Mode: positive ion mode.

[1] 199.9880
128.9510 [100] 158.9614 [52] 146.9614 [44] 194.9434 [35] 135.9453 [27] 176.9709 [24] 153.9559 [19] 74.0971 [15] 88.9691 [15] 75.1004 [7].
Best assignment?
Likely inorganic or metal-containing ion. Retention time: 212 s.

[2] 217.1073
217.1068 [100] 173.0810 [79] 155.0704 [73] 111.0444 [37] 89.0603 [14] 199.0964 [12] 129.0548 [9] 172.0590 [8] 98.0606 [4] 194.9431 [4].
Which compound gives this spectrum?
Tentatively Lactone G (AA-DEG), O=C1CCCCC(=O)OCCOCCO1 (C10H16O5, [M+H]+). Retention time: 214 s.
Structure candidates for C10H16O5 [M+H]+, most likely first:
- Lactone G (AA-DEG), O=C1CCCCC(=O)OCCOCCO1, p=61%
- not listed, p=39%
Peaks:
- 89.0603 C4H9O2+ loss of C6H8O3
- 111.0444 C6H7O2+ loss of C4H10O3
- 129.0548 C6H9O3+ loss of C4H8O2
- 155.0704 C8H11O3+ loss of C2H6O2
- 173.0810 C8H13O4+ loss of C2H4O
- 199.0964 C10H15O4+ loss of H2O
- 217.1068 precursor

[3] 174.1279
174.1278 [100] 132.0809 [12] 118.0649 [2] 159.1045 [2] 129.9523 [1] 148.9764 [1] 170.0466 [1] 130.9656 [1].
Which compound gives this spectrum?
Tentatively 2,2,4-Trimethyl-1,2-dihydroquinoline, CC1=CC(C)(C)Nc2ccccc21 (C12H15N, [M+H]+). Retention time: 215 s.
Structure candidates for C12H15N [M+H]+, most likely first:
- 2,2,4-Trimethyl-1,2-dihydroquinoline, CC1=CC(C)(C)Nc2ccccc21, p=64%
- not listed, p=36%
Peaks:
- 118.0649 C8H8N+ loss of C4H8
- 132.0809 C9H10N+ loss of C3H6
- 159.1045 C11H13N+•
- 174.1278 precursor

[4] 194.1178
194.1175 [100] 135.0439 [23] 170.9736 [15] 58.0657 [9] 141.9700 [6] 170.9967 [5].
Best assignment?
C11H16NO2+; most likely C11H15NO2 as [M+H]+. No structure assigned. Retention time: 215 s.
Structure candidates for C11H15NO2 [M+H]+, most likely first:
- 1,3-Benzodioxolylbutanamine, CCC(N)Cc1ccc2c(c1)OCO2, p=14%
- not listed, p=86%
Peaks:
- 58.0657 C3H8N+ loss of C8H8O2
- 135.0439 C8H7O2+ loss of C3H9N
- 194.1175 precursor

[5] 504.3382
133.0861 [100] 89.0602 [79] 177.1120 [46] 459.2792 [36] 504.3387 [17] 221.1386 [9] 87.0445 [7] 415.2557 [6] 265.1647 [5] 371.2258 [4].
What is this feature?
Tentatively CCOCCOCCOCCOCCOCCOCCOCCOCCOCCOCCO (C22H46O11, [M+NH4]+). Likely class: Organooxygen compounds. Retention time: 215 s.
Structure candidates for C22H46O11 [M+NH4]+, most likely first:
- CCOCCOCCOCCOCCOCCOCCOCCOCCOCCOCCO, p=64%
- OCCOCCOCCOCCOCCCCOCCOCCOCCOCCOCCO, p=3%
- not listed, p=33%
Peaks:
- 87.0445 C4H7O2+
- 89.0602 C4H9O2+
- 133.0861 C6H13O3+
- 177.1120 C8H17O4+
- 221.1386 C10H21O5+
- 265.1647 C12H25O6+
- 459.2792 C20H43O11+ loss of C2H7N
- 504.3387 precursor

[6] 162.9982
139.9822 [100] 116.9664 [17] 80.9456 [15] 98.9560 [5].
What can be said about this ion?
Likely inorganic or metal-containing ion. Retention time: 216 s.

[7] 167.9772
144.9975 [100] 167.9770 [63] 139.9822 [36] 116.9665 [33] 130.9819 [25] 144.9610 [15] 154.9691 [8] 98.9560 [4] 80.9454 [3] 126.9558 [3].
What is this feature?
Likely inorganic or metal-containing ion. Retention time: 223 s.

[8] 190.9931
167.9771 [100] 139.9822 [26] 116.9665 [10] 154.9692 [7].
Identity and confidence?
Likely inorganic or metal-containing ion. Retention time: 224 s.

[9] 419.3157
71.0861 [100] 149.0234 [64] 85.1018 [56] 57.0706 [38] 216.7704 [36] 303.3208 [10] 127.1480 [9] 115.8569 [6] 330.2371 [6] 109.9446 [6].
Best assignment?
C26H43O4+; most likely C26H42O4 as [M+H]+. No structure assigned. Likely class: Benzene and substituted derivatives. Retention time: 225 s.
Structure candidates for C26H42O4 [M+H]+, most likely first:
- Diisononyl phthalate, CC(C)CCCCCCOC(=O)c1ccccc1C(=O)OCCCCCCC(C)C, p=30%
- Bis(3,5,5-trimethylhexyl) phthalate, CC(CCOC(=O)c1ccccc1C(=O)OCCC(C)CC(C)(C)C)CC(C)(C)C, p=5%
- bis(2,4-dimethylheptyl) benzene-1,2-dicarboxylate, CCCC(C)CC(C)COC(=O)c1ccccc1C(=O)OCC(C)CC(C)CCC, p=3%
- not listed, p=62%
Peaks:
- 57.0706 C4H9+
- 71.0861 C5H11+
- 85.1018 C6H13+
- 127.1480 C9H19+
- 149.0234 C8H5O3+

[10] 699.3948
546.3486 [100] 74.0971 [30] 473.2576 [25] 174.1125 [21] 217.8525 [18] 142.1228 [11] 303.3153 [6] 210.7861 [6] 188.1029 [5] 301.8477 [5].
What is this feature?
By mass alone: 174.1125 C8H16NO3+, 142.1228 C8H16NO+. Retention time: 225 s.

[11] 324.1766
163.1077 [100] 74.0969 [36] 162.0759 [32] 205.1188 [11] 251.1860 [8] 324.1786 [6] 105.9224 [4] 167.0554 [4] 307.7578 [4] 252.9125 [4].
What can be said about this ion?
C12H26N3O7+; most likely C12H25N3O7 as [M+H]+. No structure assigned. Retention time: 226 s.
Structure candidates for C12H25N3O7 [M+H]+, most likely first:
- 4-O-(6-Amino-6-deoxy-glucopyranosyl)-2-deoxy-streptamine, NCC1OC(OC2C(N)CC(N)C(O)C2O)C(O)C(O)C1O, p=30%
- Paromamine, NC1CC(N)C(OC2OC(CO)C(O)C(O)C2N)C(O)C1O, p=23%
- Tobramycin, fragment AB or degraded, NC1CC(N)C(OC2OC(CO)C(O)C(N)C2O)C(O)C1O, p=5%
- not listed, p=42%
Peaks:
- 74.0969 C4H12N+
- 162.0759 C6H12NO4+ loss of C6H14N2O3
- 163.1077 C6H15N2O3+ loss of C6H11NO4
- 205.1188 C8H17N2O4+ loss of C4H9NO3
- 324.1786 precursor

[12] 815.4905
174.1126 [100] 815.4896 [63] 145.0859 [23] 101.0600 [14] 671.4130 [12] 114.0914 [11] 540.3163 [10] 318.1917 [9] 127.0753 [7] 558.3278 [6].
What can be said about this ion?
Tentatively COC1C(O)CC(=O)OC(C)CC=CC=CC(OC2CCC(N)C(C)O2)C(C)CC(CC=O)C1OC1OC(C)C(OC2CC(C)(O)C(O)C(C)O2)C(N(C)C)C1O (C41H70N2O14, [M+H]+). Likely class: Organooxygen compounds. Retention time: 227 s.
Structure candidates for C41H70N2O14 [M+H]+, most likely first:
- COC1C(O)CC(=O)OC(C)CC=CC=CC(OC2CCC(N)C(C)O2)C(C)CC(CC=O)C1OC1OC(C)C(OC2CC(C)(O)C(O)C(C)O2)C(N(C)C)C1O, p=51%
- not listed, p=49%
Peaks:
- 101.0600 C5H9O2+
- 114.0914 C6H12NO+
- 127.0753 C7H11O2+
- 145.0859 C7H13O3+
- 174.1126 C8H16NO3+
- 318.1917 C15H28NO6+
- 540.3163 C28H46NO9+
- 558.3278 C28H48NO10+
- 671.4130 C34H59N2O11+ loss of C7H12O3
- 815.4896 precursor

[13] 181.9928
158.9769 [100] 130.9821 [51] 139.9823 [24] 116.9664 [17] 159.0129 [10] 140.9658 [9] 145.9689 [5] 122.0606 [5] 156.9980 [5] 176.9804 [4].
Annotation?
Likely inorganic or metal-containing ion. Retention time: 227 s.

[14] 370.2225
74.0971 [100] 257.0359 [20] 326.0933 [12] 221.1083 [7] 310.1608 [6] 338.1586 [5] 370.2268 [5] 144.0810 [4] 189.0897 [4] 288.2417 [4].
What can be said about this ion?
Tentative composition C19H32NO6+. This scan alone may not settle the call. Retention time: 228 s.
Peaks:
- 74.0971 C4H12N+
- 370.2268 precursor

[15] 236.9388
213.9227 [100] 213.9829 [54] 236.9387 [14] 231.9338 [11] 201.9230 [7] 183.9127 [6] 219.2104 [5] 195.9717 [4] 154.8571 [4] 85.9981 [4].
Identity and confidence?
Likely inorganic or metal-containing ion. Retention time: 228 s.

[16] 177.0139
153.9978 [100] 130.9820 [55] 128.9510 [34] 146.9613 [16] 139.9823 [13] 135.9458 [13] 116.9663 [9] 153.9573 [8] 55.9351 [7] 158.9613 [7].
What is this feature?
Likely inorganic or metal-containing ion. Retention time: 229 s.

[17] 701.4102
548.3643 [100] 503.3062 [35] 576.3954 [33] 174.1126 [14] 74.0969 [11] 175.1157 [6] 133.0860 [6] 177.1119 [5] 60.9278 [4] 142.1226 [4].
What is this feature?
By mass alone: 174.1126 C8H16NO3+, 133.0860 C6H13O3+, 74.0969 C4H12N+. Retention time: 230 s.

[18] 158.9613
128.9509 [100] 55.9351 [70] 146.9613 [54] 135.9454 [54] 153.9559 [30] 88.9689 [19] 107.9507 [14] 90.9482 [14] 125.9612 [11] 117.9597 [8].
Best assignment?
Likely inorganic or metal-containing ion. Retention time: 234 s.

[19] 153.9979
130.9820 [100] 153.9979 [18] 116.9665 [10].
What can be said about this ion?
Likely inorganic or metal-containing ion. Retention time: 238 s.

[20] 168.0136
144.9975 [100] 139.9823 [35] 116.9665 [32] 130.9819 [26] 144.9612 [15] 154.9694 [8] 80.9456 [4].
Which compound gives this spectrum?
Likely inorganic or metal-containing ion. Retention time: 239 s.

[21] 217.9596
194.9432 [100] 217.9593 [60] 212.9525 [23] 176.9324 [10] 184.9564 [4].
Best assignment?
Likely inorganic or metal-containing ion. Retention time: 240 s.

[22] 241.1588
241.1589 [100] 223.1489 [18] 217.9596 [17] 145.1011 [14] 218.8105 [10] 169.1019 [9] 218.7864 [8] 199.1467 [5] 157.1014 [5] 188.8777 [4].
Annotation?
Tentative composition C17H21O+. Retention time: 241 s.
Structure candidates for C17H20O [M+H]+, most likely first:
- C=CCC1(C)C(=O)C2C=CC3C=CC4(CC4)C3C21, p=14%
- O=CCCCC1C=CC=C2CC=CC=CCC2=C1, p=7%
- 2-ethenyl-3-phenyl-2,3,3a,4,5,7a-hexahydro-1H-inden-4-ol, C=CC1CC2C=CCC(O)C2C1c1ccccc1, p=6%
- not listed, p=73%
Peaks:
- 145.1011 C11H13+ loss of C6H8O
- 157.1014 C12H13+ loss of C5H8O
- 169.1019 C13H13+ loss of C4H8O
- 223.1489 C17H19+ loss of H2O
- 241.1589 precursor

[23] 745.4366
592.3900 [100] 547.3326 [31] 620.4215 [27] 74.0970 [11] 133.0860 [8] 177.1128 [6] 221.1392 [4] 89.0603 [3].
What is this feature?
By mass alone: 133.0860 C6H13O3+, 74.0970 C4H12N+. Retention time: 242 s.

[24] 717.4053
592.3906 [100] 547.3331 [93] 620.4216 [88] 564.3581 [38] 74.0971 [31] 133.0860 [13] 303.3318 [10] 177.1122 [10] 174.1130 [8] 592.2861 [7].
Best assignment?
By mass alone: 174.1130 C8H16NO3+, 133.0860 C6H13O3+. Retention time: 242 s.

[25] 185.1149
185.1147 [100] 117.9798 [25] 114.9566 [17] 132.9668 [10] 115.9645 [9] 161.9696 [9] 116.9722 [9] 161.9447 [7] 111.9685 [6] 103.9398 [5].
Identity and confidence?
Likely inorganic or metal-containing ion. Retention time: 244 s.

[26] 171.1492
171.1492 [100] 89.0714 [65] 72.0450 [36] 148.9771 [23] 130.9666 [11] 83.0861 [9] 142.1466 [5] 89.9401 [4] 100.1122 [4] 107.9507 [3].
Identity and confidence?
Tentatively 3-Cyclohexyl-1,1-dimethylurea, CN(C)C(=O)NC1CCCCC1 (C9H18N2O, [M+H]+). Retention time: 245 s.
Structure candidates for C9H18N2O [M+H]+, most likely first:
- 3-Cyclohexyl-1,1-dimethylurea, CN(C)C(=O)NC1CCCCC1, p=58%
- not listed, p=42%
Peaks:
- 72.0450 C3H6NO+ loss of C6H13N
- 83.0861 C6H11+ loss of C3H8N2O
- 89.0714 C3H9N2O+ loss of C6H10
- 100.1122 C6H14N+ loss of C3H5NO
- 171.1492 precursor

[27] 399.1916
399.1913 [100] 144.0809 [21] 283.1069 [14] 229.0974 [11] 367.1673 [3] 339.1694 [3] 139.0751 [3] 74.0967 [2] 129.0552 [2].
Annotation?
C22H27N2O5+; most likely C22H26N2O5 as [M+H]+. No structure assigned. Likely class: Indoles and derivatives. Retention time: 247 s.
Peaks:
- 74.0967 C4H12N+
- 129.0552 C6H9O3+
- 139.0751 C8H11O2+
- 144.0809 C10H10N+
- 229.0974 C13H13N2O2+ loss of C9H14O3
- 399.1913 precursor

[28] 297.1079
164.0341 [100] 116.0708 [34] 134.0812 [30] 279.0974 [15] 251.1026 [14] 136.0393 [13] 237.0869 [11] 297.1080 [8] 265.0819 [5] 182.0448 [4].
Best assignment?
Likely COC(=O)C(NC(=O)c1cccc(NC=O)c1O)C(C)O (C13H16N2O6, [M+H]+). Retention time: 248 s.
Structure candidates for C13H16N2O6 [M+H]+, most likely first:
- COC(=O)C(NC(=O)c1cccc(NC=O)c1O)C(C)O, p=79%
- not listed, p=21%
Peaks:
- 116.0708 C5H10NO2+ loss of C8H7NO4
- 134.0812 C5H12NO3+ (piece *NC(C(=O)OC)C(C)O)
- 136.0393 C7H6NO2+ (piece *c1cccc(NC=O)c1O)
- 164.0341 C8H6NO3+ (piece *C(=O)c1cccc(NC=O)c1O)
- 237.0869 C11H13N2O4+ (piece *C(NC(=O)c1cccc(NC=O)c1O)C(C)O)
- 251.1026 C12H15N2O4+ loss of CH2O2
- 265.0819 C12H13N2O5+ loss of CH4O
- 279.0974 C13H15N2O5+ loss of H2O
- 297.1080 precursor

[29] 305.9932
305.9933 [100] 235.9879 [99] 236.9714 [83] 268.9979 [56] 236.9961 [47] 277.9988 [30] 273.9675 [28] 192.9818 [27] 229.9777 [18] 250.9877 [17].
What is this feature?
Likely inorganic or metal-containing ion. Retention time: 249 s.

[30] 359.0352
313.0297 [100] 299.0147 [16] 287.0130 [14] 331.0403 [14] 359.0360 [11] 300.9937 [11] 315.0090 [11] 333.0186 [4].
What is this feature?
Losses from the precursor: CO to 331.0403, CH2O2 to 313.0297, C2H4O2 to 299.0147. Retention time: 249 s.

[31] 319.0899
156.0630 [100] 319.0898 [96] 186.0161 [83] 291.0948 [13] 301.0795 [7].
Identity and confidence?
Tentatively COC(=O)C(NC(=O)c1cccc(NC=O)c1O)C(C)O (C13H16N2O6, [M+Na]+). Retention time: 249 s.
Structure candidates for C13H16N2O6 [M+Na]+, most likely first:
- COC(=O)C(NC(=O)c1cccc(NC=O)c1O)C(C)O, p=59%
- not listed, p=41%
Peaks:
- 156.0630 C5H11NNaO3+ loss of C8H5NO3
- 186.0161 C8H5NNaO3+ loss of C5H11NO3
- 291.0948 C12H16N2NaO5+ loss of CO
- 301.0795 C13H14N2NaO5+ loss of H2O
- 319.0898 precursor

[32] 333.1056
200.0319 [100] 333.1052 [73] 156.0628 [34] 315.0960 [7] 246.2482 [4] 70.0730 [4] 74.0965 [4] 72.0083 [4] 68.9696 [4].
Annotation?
C14H18N2NaO6+; most likely C14H18N2O6 as [M+Na]+. No structure assigned. Retention time: 251 s.
Peaks:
- 156.0628 C5H11NNaO3+ loss of C9H7NO3
- 200.0319 C9H7NNaO3+ loss of C5H11NO3
- 315.0960 C14H16N2NaO5+ loss of H2O
- 333.1052 precursor

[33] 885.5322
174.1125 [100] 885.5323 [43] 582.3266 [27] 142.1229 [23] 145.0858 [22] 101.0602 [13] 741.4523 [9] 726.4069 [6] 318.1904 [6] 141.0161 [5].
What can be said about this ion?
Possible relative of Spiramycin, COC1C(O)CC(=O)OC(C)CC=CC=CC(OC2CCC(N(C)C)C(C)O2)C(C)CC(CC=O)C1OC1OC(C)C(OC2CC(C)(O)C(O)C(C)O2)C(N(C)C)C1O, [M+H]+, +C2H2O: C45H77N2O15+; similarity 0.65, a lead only. By mass alone: 174.1125 C8H16NO3+, 145.0858 C7H13O3+, 142.1229 C8H16NO+, 101.0602 C5H9O2+. Retention time: 252 s.

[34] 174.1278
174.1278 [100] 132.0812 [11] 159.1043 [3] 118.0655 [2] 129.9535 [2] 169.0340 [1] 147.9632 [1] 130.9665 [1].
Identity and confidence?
Tentatively 2,2,4-Trimethyl-1,2-dihydroquinoline, CC1=CC(C)(C)Nc2ccccc21 (C12H15N, [M+H]+). Retention time: 252 s.
Structure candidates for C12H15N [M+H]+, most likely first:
- 2,2,4-Trimethyl-1,2-dihydroquinoline, CC1=CC(C)(C)Nc2ccccc21, p=64%
- not listed, p=36%
Peaks:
- 118.0655 C8H8N+ loss of C4H8
- 132.0812 C9H10N+ loss of C3H6
- 159.1043 C11H13N+•
- 174.1278 precursor

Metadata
Instrument: Q Exactive HF
Preparation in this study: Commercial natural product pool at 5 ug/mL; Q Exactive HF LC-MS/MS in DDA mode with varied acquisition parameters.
Dose: 5 ug/mL
Material: commercial natural products pool
Method: DDA, NCE 20
Study: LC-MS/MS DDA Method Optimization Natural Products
